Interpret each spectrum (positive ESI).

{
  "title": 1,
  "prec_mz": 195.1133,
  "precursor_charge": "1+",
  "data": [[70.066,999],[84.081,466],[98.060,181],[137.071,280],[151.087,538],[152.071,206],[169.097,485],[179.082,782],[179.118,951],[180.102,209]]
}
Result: Tentative composition C10H15N2O2+. A better scan would help confirm this. tR 40 s.
Annotated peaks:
70.066: C4H8N+
84.081: C5H10N+
98.060: C5H8NO+
137.071: C7H9N2O+
151.087: C8H11N2O+
152.071: C8H10NO2+
169.097: C8H13N2O2+
179.082: C9H11N2O2+

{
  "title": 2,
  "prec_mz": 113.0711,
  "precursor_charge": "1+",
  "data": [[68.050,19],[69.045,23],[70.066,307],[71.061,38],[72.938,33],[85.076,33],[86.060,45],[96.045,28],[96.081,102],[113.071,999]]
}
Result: C5H9N2O+; most likely C5H8N2O as [M+H]+. No structure assigned. tR 41 s.
Annotated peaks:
68.050: C4H6N+
69.045: C3H5N2+
70.066: C4H8N+
71.061: C3H7N2+
85.076: C4H9N2+
86.060: C4H8NO+
96.045: C5H6NO+
113.071: C5H9N2O+ (precursor)

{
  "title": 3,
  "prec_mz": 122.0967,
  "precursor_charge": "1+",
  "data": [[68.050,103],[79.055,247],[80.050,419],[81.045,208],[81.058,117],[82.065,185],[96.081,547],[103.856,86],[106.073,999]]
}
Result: C8H12N+; most likely C8H11N as [M+H]+. No structure assigned. tR 41 s.
Annotated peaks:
68.050: C4H6N+
79.055: C6H7+
80.050: C5H6N+
82.065: C5H8N+
96.081: C6H10N+
Chance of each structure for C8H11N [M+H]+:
10% Phenethylamine, NCCc1ccccc1
90% not listed

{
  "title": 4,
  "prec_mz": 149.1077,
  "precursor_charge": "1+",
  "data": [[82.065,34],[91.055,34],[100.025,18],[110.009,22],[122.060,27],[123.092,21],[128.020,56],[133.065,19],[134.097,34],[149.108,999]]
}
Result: Composition C9H13N2+; not identified further. tR 41 s.

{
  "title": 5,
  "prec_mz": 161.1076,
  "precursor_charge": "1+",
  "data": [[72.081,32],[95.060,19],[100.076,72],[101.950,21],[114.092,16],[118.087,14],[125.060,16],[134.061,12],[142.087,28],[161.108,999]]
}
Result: Composition C10H13N2+; not identified further. A better scan would help confirm this. tR 41 s.

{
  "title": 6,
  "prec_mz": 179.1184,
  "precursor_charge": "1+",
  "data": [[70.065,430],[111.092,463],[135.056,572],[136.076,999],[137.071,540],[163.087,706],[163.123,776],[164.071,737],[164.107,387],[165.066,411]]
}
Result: Tentative composition C10H15N2O+. Possibly formed in the source. tR 42 s.
Annotated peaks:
70.065: C4H8N+
111.092: C6H11N2+
135.056: C7H7N2O+
136.076: C8H10NO+
137.071: C7H9N2O+
163.087: C9H11N2O+

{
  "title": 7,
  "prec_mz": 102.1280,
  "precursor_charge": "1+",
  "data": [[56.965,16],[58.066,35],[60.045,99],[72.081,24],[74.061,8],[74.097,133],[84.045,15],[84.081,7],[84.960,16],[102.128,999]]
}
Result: Tentative composition C6H16N+. Class: Organonitrogen compounds. tR 43 s.
Annotated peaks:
58.066: C3H8N+
72.081: C4H10N+
74.097: C4H12N+
102.128: C6H16N+ (precursor)
Chance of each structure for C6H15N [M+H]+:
39% Triethylamine, CCN(CC)CC
61% not listed

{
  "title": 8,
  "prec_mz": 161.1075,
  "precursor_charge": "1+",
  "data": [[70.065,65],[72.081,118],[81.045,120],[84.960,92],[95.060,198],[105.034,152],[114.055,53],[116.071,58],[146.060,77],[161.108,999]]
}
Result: C10H13N2+; most likely C10H12N2 as [M+H]+. No structure assigned. tR 43 s.
Annotated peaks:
70.065: C4H8N+
72.081: C4H10N+
81.045: C4H5N2+
95.060: C5H7N2+
161.108: C10H13N2+ (precursor)
Chance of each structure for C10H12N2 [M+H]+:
10% 4-azatricyclo[5.2.1.02,6]dec-8-ene-4-carbonitrile, N#CN1CC2C3C=CC(C3)C2C1
90% not listed

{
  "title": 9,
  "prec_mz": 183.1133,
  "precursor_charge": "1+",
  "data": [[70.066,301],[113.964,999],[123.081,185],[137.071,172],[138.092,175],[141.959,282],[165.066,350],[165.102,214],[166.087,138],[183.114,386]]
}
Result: Tentative composition C9H15N2O2+. A better scan would help confirm this. tR 43 s.

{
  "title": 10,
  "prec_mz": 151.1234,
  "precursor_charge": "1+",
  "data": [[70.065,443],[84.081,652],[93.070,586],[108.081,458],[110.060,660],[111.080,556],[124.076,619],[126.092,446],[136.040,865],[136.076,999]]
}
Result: Composition C9H15N2+; not identified further. A better scan would help confirm this. Much of the strong signal is not assigned to this ion. tR 43 s.

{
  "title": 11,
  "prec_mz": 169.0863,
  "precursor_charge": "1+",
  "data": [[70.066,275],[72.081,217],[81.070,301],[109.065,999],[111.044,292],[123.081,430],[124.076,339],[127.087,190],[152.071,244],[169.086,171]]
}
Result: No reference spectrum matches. No formula scored well. Losses from the precursor: CH2O2 to 123.081, C2H4O2 to 109.065. Fragments with one fitting formula: 127.087 C6H11N2O+, 124.076 C7H10NO+, 123.081 C8H11O+, 111.044 C6H7O2+, 109.065 C7H9O+, 81.070 C6H9+. tR 44 s.

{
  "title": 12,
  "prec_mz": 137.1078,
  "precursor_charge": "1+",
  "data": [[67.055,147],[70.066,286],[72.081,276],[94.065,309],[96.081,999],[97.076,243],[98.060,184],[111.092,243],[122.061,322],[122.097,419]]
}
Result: Tentative composition C8H13N2+. tR 44 s.
Annotated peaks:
67.055: C5H7+
70.066: C4H8N+
72.081: C4H10N+
94.065: C6H8N+
96.081: C6H10N+
97.076: C5H9N2+
111.092: C6H11N2+

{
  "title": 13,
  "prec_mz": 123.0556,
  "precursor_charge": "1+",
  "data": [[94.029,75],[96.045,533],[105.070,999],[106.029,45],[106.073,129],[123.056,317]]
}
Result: C6H7N2O+; most likely C6H6N2O as [M+H]+. No structure assigned. tR 44 s.

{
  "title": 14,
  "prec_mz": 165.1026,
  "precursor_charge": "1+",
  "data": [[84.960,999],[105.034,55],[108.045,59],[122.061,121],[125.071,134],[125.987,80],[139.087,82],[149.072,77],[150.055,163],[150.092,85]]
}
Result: Tentative composition C9H13N2O+. Possibly formed in the source. Much of the strong signal is not assigned to this ion. tR 47 s.

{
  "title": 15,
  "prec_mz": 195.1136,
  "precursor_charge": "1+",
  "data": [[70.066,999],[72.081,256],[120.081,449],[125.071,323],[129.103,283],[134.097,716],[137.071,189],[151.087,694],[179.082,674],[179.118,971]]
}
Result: Tentatively O=C1C2CCCN2C(=O)C2CCCN12 or a related isomer (C10H14N2O2, [M+H]+). tR 47 s.
Annotated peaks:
70.066: C4H8N+
72.081: C4H10N+
120.081: C8H10N+
125.071: C6H9N2O+
129.103: C6H13N2O+
134.097: C9H12N+
137.071: C7H9N2O+
151.087: C8H11N2O+
179.082: C9H11N2O2+
Chance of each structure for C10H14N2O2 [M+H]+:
33% O=C1C2CCCN2C(=O)C2CCCN12
67% not listed

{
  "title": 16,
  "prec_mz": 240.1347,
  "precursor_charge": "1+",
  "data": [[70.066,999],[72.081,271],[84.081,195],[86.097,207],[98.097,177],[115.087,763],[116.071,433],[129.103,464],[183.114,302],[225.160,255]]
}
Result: C11H18N3O3+; most likely C11H17N3O3 as [M+H]+. No structure assigned. A better scan would help confirm this. tR 48 s.
Annotated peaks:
70.066: C4H8N+
72.081: C4H10N+
84.081: C5H10N+
86.097: C5H12N+
98.097: C6H12N+
115.087: C5H11N2O+
116.071: C5H10NO2+
129.103: C6H13N2O+
183.114: C9H15N2O2+
Chance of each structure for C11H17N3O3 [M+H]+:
19% O=C1CCC(C(=O)NCC(=O)N2CCCC2)N1
81% not listed

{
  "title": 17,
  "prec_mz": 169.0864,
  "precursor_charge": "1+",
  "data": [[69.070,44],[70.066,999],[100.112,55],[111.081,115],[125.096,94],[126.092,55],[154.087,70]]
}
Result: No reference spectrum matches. No formula scored well. Fragments with one fitting formula: 125.096 C8H13O+, 111.081 C7H11O+. tR 48 s.

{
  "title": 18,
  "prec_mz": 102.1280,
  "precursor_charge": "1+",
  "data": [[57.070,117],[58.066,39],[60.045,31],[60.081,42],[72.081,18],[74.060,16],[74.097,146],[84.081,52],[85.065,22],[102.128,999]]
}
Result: Tentatively Triethylamine, CCN(CC)CC (C6H15N, [M+H]+). Class: Organonitrogen compounds. tR 48 s.
Annotated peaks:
57.070: C4H9+
58.066: C3H8N+
60.081: C3H10N+
72.081: C4H10N+
74.097: C4H12N+
102.128: C6H16N+ (precursor)
Chance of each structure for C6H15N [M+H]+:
68% Triethylamine, CCN(CC)CC
3% N,N-dimethylbutylamine, CCCCN(C)C
29% not listed

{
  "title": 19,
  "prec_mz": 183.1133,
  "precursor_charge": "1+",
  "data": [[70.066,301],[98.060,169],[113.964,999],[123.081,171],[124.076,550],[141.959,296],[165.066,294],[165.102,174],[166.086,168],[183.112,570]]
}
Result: Tentative composition C9H15N2O2+. A better scan would help confirm this. tR 49 s.

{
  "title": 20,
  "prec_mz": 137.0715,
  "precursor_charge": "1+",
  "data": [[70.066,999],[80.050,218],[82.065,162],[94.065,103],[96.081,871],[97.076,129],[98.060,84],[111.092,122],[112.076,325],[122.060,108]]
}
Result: Tentative composition C7H9N2O+. tR 50 s.
Annotated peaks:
70.066: C4H8N+
80.050: C5H6N+
82.065: C5H8N+
94.065: C6H8N+
98.060: C5H8NO+
Chance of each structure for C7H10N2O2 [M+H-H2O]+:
27% Cyclo-prolylglycine, O=C1NCC(=O)N2CCCC12
73% not listed

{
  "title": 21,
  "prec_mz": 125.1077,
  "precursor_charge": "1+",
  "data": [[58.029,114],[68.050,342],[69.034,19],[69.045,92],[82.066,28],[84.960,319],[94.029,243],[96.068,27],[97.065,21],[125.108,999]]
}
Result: Tentative composition C7H13N2+. A better scan would help confirm this. tR 50 s.

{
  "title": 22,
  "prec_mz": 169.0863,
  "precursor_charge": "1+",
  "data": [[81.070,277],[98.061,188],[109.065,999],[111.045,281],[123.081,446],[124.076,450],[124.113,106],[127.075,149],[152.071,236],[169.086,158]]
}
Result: C9H13O3+; most likely C9H12O3 as [M+H]+. No structure assigned. tR 50 s.
Annotated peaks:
81.070: C6H9+
109.065: C7H9O+
111.045: C6H7O2+
123.081: C8H11O+
127.075: C7H11O2+
169.086: C9H13O3+ (precursor)

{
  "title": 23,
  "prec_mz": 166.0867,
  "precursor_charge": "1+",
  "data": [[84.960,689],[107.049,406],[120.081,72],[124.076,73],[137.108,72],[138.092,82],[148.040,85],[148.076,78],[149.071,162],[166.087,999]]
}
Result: Composition C9H12NO2+; not identified further. Possibly formed in the source. tR 51 s.

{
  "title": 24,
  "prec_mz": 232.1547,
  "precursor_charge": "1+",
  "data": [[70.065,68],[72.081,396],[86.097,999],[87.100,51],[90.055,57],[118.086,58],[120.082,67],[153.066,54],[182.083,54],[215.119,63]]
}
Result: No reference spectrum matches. Candidate ion formulas, none certain: C11H22NO4+ (score 0.82, explains 66%). Assuming C11H22NO4+: main product ions: 120.082 C8H10N+, 118.086 C5H12NO2+, 90.055 C3H8NO2+, 86.097 C5H12N+, 72.081 C4H10N+, 70.065 C4H8N+. Losses from the precursor: C6H10O4 to 86.097. tR 51 s.

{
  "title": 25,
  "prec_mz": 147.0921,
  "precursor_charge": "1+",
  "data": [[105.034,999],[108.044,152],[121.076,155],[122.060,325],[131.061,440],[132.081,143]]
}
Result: Tentative composition C9H11N2+. Much of the strong signal is not assigned to this ion. tR 51 s.

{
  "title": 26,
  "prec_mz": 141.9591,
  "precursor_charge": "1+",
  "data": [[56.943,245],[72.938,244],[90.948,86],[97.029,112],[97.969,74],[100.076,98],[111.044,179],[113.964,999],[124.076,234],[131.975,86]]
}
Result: Probably not a sample metabolite as such: iron adduct ion, FeC3H4NO2+. tR 52 s.

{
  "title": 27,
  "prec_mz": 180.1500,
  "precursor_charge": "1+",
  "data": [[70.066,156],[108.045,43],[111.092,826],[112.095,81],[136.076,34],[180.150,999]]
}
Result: Composition C10H18N3+; not identified further. A better scan would help confirm this. tR 52 s.
Annotated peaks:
70.066: C4H8N+
111.092: C6H11N2+
180.150: C10H18N3+ (precursor)

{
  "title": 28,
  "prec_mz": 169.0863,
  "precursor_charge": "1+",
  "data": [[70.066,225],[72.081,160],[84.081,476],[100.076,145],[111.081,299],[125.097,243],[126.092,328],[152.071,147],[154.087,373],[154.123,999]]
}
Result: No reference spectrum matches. No formula scored well. Losses from the precursor: CO2 to 125.097. Fragments with one fitting formula: 125.097 C8H13O+, 111.081 C7H11O+, 100.076 C5H10NO+. tR 53 s.

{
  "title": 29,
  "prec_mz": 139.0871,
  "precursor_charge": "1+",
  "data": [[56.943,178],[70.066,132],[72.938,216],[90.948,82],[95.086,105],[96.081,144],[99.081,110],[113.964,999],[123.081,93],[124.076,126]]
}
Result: Tentative composition C7H11N2O+. Much of the strong signal is not assigned to this ion. tR 54 s.

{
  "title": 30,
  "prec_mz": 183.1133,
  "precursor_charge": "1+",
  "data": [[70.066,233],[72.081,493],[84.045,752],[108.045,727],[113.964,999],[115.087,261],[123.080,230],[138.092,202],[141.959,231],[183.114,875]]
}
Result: Composition C9H15N2O2+; not identified further. A better scan would help confirm this. tR 54 s.
Annotated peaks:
70.066: C4H8N+
72.081: C4H10N+
84.045: C4H6NO+
108.045: C6H6NO+
115.087: C5H11N2O+
123.080: C8H11O+
138.092: C8H12NO+
183.114: C9H15N2O2+ (precursor)

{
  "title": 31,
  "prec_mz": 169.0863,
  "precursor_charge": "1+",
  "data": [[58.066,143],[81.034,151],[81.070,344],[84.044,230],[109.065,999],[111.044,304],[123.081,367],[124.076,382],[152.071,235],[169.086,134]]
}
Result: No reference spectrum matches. No formula scored well. Losses from the precursor: CH2O2 to 123.081, C2H4O2 to 109.065. Fragments with one fitting formula: 124.076 C7H10NO+, 123.081 C8H11O+, 111.044 C6H7O2+, 109.065 C7H9O+, 81.070 C6H9+, 81.034 C5H5O+, 58.066 C3H8N+. tR 56 s.

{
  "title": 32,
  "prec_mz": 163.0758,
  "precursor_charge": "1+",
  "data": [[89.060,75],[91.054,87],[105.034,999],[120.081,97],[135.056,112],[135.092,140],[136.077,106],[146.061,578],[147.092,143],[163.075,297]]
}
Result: Composition C10H11O2+; not identified further. tR 57 s.

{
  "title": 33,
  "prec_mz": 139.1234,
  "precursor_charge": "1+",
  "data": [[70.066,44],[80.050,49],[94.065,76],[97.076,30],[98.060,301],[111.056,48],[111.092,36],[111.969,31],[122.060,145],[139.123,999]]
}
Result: Composition C8H15N2+; not identified further. A better scan would help confirm this. tR 57 s.

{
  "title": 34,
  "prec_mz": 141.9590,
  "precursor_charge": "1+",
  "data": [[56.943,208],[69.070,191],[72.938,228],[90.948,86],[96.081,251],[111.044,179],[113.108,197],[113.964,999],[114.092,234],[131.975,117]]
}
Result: Probably not a sample metabolite as such: iron adduct ion, FeC3H4NO2+. tR 57 s.

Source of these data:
Source: Homo sapiens
MS platform: Q Exactive
This injection: treatment: hydrogen peroxide bleaching; method: C18 LC-MS/MS positive mode DDA, Q Exactive; material: tooth crown (enamel and dentin)
Study: phase 3 300 human teeth samples
Repository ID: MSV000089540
